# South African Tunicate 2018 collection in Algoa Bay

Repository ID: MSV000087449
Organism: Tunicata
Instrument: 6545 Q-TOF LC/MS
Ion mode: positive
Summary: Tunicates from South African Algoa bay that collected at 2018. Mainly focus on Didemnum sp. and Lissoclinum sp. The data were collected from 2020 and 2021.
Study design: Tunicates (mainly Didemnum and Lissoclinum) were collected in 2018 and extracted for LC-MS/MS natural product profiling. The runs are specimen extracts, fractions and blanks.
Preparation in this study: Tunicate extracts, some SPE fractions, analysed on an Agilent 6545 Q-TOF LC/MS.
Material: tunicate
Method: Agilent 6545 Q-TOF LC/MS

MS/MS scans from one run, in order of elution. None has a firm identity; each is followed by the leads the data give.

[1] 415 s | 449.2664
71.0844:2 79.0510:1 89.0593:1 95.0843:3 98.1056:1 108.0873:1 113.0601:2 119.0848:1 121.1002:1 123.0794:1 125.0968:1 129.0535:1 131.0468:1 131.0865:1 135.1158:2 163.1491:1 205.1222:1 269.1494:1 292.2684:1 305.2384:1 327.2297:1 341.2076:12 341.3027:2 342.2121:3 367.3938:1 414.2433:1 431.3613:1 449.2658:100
Small ions: 135.1158 C10H15+, 121.1002 C9H13+, 119.0848 C9H11+, 95.0843 C7H11+, 89.0593 C4H9O2+, 71.0844 C5H11+. Formula: undetermined. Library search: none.

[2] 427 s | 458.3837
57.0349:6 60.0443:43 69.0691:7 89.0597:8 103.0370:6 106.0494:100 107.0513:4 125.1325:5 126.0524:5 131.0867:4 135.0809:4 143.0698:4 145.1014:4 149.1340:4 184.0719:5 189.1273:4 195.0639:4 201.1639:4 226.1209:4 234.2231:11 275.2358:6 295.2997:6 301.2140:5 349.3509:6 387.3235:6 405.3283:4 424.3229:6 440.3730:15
Ion formula probably C26H52NO5+. Estimated probability 0.61.
Peak formulas, by exact mass: 60.0443 = C2H6NO+ | 69.0691 = C5H9+ | 106.0494 = C3H8NO3+ | 125.1325 = C9H17+ | 295.2997 = C20H39O+ | 387.3235 = C26H43O2+ loss of H9NO3 | 440.3730 = C26H50NO4+ loss of H2O

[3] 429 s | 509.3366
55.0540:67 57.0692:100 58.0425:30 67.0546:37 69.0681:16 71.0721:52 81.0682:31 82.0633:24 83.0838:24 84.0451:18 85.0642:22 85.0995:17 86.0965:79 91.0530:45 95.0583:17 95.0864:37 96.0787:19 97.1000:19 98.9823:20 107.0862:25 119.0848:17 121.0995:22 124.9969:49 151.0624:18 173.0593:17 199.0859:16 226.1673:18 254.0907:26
Small ions: 119.0848 C9H11+, 97.1000 C7H13+, 91.0530 C7H7+, 86.0965 C5H12N+, 67.0546 C5H7+, 57.0692 C4H9+, 55.0540 C4H7+. Possible markers: 91.0530 (benzyl or tropylium), 86.0965 (leucine or isoleucine immonium). Formula: undetermined. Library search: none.

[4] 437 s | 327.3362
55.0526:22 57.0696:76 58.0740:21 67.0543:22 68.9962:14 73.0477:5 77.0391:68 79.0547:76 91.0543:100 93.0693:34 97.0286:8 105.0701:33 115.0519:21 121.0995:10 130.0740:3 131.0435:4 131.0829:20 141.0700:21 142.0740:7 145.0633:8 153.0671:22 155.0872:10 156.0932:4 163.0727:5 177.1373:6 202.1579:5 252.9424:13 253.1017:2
C20H43N2O+; most likely C20H42N2O as [M+H]+. No structure assigned. This scan alone may not settle the call. Estimated probability 0.71.
Peak formulas, by exact mass: 57.0696 = C4H9+ | 67.0543 = C5H7+ | 77.0391 = C6H5+ | 79.0547 = C6H7+ | 91.0543 = C7H7+ | 93.0693 = C7H9+ | 105.0701 = C8H9+

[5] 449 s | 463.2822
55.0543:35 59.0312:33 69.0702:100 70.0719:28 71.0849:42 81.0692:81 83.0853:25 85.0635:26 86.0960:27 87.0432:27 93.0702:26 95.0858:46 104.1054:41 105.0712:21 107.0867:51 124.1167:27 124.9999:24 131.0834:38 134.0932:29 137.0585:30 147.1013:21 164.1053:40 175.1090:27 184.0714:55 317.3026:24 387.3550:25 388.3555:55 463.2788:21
Small ions: 147.1013 C7H15O3+, 95.0858 C7H11+, 93.0702 C7H9+, 87.0432 C4H7O2+, 86.0960 C5H12N+, 83.0853 C6H11+, 81.0692 C6H9+, 71.0849 C5H11+, 69.0702 C5H9+, 55.0543 C4H7+. Formula: undetermined. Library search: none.

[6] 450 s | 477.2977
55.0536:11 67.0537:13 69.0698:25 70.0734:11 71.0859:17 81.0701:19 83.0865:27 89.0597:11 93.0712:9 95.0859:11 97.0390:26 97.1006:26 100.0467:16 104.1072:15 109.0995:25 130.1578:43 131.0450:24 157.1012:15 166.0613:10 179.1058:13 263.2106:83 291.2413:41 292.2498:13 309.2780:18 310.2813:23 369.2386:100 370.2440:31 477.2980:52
The ion is C29H42NaO4+. This scan alone may not settle the call.

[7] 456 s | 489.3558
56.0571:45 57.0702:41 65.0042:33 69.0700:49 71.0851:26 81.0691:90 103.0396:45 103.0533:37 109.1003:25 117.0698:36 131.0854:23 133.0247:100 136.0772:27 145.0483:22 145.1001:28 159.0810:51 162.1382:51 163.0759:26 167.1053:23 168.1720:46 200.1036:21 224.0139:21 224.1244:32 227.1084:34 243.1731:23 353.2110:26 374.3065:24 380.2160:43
Ion formula probably C28H50NaO5+. Another ion of the same compound would help confirm this.

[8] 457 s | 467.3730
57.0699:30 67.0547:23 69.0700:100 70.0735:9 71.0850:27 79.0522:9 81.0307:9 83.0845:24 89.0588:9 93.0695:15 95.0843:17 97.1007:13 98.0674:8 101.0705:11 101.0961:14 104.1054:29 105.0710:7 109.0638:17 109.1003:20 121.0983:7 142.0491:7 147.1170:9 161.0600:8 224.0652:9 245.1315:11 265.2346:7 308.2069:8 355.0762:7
Ion formula probably C28H51O5+. This scan alone may not settle the call. Estimated probability 0.81.
Peak formulas, by exact mass: 57.0699 = C4H9+ | 67.0547 = C5H7+ | 69.0700 = C5H9+ | 71.0850 = C5H11+ | 83.0845 = C6H11+ | 93.0695 = C7H9+ | 95.0843 = C7H11+ | 97.1007 = C7H13+ | 101.0961 = C6H13O+ | 109.0638 = C7H9O+ | 109.1003 = C8H13+ | 147.1170 = C11H15+

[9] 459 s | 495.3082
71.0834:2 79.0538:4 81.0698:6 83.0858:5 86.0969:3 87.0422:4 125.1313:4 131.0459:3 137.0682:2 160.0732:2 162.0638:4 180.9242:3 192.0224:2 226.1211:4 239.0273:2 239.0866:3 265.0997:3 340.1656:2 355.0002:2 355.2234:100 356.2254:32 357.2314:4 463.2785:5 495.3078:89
C29H44NaO5+; most likely C29H44O5 as [M+Na]+. No structure assigned. Class: Steroids and steroid derivatives. Estimated probability 0.76.
Peak formulas, by exact mass: 79.0538 = C6H7+ | 81.0698 = C6H9+ | 83.0858 = C6H11+ | 463.2785 = C28H40NaO4+ loss of CH4O | 495.3078 = C29H44NaO5+ (precursor)

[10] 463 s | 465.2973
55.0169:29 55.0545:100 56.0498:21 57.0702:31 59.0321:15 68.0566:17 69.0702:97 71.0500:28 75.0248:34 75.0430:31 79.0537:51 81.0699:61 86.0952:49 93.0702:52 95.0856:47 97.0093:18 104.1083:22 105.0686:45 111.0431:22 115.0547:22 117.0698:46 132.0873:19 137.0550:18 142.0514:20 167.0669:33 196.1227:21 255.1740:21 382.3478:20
Small ions: 117.0698 C9H9+, 105.0686 C8H9+, 95.0856 C7H11+, 93.0702 C7H9+, 86.0952 C5H12N+, 81.0699 C6H9+, 79.0537 C6H7+, 75.0430 C3H7O2+, 69.0702 C5H9+, 57.0702 C4H9+, 56.0498 C3H6N+, 55.0545 C4H7+, 55.0169 C3H3O+. Formula: undetermined. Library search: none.

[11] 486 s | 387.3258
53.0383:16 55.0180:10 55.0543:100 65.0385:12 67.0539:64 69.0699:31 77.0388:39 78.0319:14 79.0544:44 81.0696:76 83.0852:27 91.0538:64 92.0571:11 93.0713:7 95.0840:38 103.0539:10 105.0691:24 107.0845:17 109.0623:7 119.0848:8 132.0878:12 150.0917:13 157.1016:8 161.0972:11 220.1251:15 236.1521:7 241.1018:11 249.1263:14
Ion formula probably C26H43O2+. Estimated probability 0.89.
Peak formulas, by exact mass: 53.0383 = C4H5+ | 55.0180 = C3H3O+ | 55.0543 = C4H7+ | 65.0385 = C5H5+ | 67.0539 = C5H7+ | 69.0699 = C5H9+ | 77.0388 = C6H5+ | 79.0544 = C6H7+ | 81.0696 = C6H9+ | 83.0852 = C6H11+ | 91.0538 = C7H7+ | 103.0539 = C8H7+ | 105.0691 = C8H9+ | 107.0845 = C8H11+ | 119.0848 = C9H11+

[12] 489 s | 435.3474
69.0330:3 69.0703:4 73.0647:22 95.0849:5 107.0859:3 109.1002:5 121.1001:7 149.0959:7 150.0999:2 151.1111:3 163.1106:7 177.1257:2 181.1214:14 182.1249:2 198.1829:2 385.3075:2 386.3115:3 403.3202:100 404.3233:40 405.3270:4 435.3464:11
C27H47O4+; most likely C27H46O4 as [M+H]+. No structure assigned. Estimated probability 0.84.
Candidates for C27H46O4 [M+H]+, with the chance of each: 0.16 CC=CC=CCCCCCCCCCCCCCC1(OC)C=CC(CC(=O)OC)OC1 | 0.84 not listed
Peak formulas, by exact mass: 73.0647 = C4H9O+ | 95.0849 = C7H11+ | 109.1002 = C8H13+ | 121.1001 = C9H13+ | 149.0959 = C10H13O+ | 163.1106 = C11H15O+ | 181.1214 = C11H17O2+ | 403.3202 = C26H43O3+ loss of CH4O | 435.3464 = C27H47O4+ (precursor)

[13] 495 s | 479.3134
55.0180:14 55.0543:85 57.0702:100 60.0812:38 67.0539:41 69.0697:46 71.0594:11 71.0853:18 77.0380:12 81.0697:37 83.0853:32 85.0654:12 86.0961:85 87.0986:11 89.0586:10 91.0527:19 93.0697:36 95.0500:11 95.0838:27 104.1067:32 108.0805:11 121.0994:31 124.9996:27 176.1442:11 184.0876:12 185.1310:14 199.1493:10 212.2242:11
Small ions: 108.0805 C7H10N+, 104.1067 C5H14NO+, 93.0697 C7H9+, 89.0586 C4H9O2+, 86.0961 C5H12N+, 83.0853 C6H11+, 81.0697 C6H9+, 77.0380 C6H5+, 71.0853 C5H11+, 71.0594 C3H7N2+, 69.0697 C5H9+, 67.0539 C5H7+, 60.0812 C3H10N+, 57.0702 C4H9+, 55.0543 C4H7+, 55.0180 C3H3O+. Possible markers: 104.1067 (choline), 86.0961 (leucine or isoleucine immonium). Formula: undetermined. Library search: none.

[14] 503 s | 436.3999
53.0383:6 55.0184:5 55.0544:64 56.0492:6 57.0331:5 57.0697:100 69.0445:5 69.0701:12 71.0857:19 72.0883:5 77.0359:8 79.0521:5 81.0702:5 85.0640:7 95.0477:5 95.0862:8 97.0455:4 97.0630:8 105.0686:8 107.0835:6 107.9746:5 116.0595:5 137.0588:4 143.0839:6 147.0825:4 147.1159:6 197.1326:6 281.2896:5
Ion formula probably C24H54NO5+. This scan alone may not settle the call. Estimated probability 0.73.
Candidates for C24H50O5 [M+NH4]+, with the chance of each: 0.24 2-[2-[2-(2-hexadecoxyethoxy)ethoxy]ethoxy]ethanol, CCCCCCCCCCCCCCCCOCCOCCOCCOCCO | 0.03 1-[2-[2-(2-hydroxyethoxy)ethoxy]ethoxy]octadecan-2-ol, CCCCCCCCCCCCCCCCC(O)COCCOCCOCCO | 0.73 not listed
Peak formulas, by exact mass: 53.0383 = C4H5+ | 55.0184 = C3H3O+ | 55.0544 = C4H7+ | 57.0331 = C3H5O+ | 57.0697 = C4H9+ | 69.0701 = C5H9+ | 71.0857 = C5H11+ | 81.0702 = C6H9+ | 85.0640 = C5H9O+ | 95.0477 = C6H7O+ | 105.0686 = C8H9+ | 147.1159 = C11H15+

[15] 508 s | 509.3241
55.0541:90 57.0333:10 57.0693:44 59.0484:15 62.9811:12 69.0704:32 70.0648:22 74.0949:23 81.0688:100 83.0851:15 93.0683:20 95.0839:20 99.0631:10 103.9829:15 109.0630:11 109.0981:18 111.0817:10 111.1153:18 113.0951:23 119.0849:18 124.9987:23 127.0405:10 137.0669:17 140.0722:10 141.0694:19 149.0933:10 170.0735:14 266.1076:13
Small ions: 141.0694 C11H9+, 119.0849 C9H11+, 83.0851 C6H11+, 81.0688 C6H9+, 70.0648 C4H8N+, 69.0704 C5H9+, 59.0484 C3H7O+, 57.0693 C4H9+, 57.0333 C3H5O+, 55.0541 C4H7+. Possible markers: 70.0648 (proline immonium). Formula: undetermined. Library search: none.

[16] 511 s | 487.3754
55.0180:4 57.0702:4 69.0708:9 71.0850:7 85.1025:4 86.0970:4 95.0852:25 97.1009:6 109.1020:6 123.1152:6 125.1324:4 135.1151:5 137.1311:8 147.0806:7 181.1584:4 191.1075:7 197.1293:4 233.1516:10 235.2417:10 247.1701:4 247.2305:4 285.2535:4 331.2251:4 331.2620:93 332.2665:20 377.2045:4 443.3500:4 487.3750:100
Small ions: 137.1311 C10H17+, 97.1009 C7H13+, 95.0852 C7H11+, 71.0850 C5H11+. Candidate ion formulas, none certain: C29H52NaO4+, score 0.09. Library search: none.

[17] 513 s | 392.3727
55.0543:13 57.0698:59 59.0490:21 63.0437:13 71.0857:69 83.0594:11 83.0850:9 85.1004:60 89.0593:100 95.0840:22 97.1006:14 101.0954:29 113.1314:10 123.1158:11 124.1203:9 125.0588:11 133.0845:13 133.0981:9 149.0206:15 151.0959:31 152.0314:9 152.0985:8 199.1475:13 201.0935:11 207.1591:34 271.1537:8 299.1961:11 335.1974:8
[M+NH4]+ of C22H46O4; a weak lead is 1-[2-[2-(2-butoxyethoxy)ethoxy]ethoxy]dodecane, CCCCCCCCCCCCOCCOCCOCCOCCCC or something close to it. Class: Organooxygen compounds. Estimated probability 0.61.
Candidates for C22H46O4 [M+NH4]+, with the chance of each: 0.61 1-[2-[2-(2-butoxyethoxy)ethoxy]ethoxy]dodecane, CCCCCCCCCCCCOCCOCCOCCOCCCC | 0.39 not listed
Peak formulas, by exact mass: 55.0543 = C4H7+ | 57.0698 = C4H9+ | 59.0490 = C3H7O+ | 63.0437 = C2H7O2+ | 71.0857 = C5H11+ | 83.0850 = C6H11+ | 85.1004 = C6H13+ | 97.1006 = C7H13+ | 101.0954 = C6H13O+ | 113.1314 = C8H17+ | 123.1158 = C9H15+ | 151.0959 = C6H15O4+ | 207.1591 = C10H23O4+

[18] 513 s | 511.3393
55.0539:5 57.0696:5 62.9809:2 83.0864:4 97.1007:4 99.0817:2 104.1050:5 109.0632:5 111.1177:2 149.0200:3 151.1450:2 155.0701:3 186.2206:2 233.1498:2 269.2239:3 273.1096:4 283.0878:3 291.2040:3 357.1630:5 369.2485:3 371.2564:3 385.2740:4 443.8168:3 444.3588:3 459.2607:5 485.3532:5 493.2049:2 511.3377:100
Ion formula probably C30H48NaO5+. This scan alone may not settle the call.

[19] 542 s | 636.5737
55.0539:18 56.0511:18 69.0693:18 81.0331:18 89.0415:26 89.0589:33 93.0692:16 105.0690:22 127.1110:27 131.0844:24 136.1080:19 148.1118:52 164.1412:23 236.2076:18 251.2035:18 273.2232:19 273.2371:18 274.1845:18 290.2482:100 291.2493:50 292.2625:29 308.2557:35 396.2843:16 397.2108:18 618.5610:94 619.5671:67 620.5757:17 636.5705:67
Precursor loses H2O to 618.5610. Small ions: 148.1118 C10H14N+, 131.0844 C10H11+, 105.0690 C8H9+, 93.0692 C7H9+, 89.0589 C4H9O2+, 69.0693 C5H9+, 55.0539 C4H7+. Possible markers: 89.0589 (polyethylene glycol unit). Candidate ion formulas, none certain: C40H78NO2S+, score 0.08. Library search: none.
